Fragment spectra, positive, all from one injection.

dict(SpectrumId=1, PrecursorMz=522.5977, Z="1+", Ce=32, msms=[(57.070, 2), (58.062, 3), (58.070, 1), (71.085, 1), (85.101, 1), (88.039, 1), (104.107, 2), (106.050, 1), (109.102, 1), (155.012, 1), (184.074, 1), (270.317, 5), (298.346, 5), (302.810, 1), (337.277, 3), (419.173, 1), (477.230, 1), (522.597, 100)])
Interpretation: Best ion formula, uncertain: C36H76N+. RT = 16.3 min

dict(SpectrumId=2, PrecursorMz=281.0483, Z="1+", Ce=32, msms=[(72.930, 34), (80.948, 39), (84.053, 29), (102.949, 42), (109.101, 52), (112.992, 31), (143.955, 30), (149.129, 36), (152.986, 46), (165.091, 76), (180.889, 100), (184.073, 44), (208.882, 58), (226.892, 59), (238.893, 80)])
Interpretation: Likely inorganic or metal-containing ion. Confidence 0.65. The spectrum may be mixed. RT = 16.3 min

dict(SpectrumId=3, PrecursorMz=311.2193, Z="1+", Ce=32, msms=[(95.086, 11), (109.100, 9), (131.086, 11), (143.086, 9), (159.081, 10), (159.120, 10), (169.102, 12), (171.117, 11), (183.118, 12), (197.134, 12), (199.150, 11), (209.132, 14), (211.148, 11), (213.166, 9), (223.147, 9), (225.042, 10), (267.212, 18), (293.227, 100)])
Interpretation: Likely siloxane background ion. A better scan would help confirm this. Confidence 0.93. The spectrum may be mixed. RT = 16.3 min

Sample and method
Species: Homo sapiens
Mass spectrometer: Thermo Q Exactive HF-X Orbitrap
Birth outcome: Not-live birth
Clinical group: low semen quality
Material: seminal plasma
Sample: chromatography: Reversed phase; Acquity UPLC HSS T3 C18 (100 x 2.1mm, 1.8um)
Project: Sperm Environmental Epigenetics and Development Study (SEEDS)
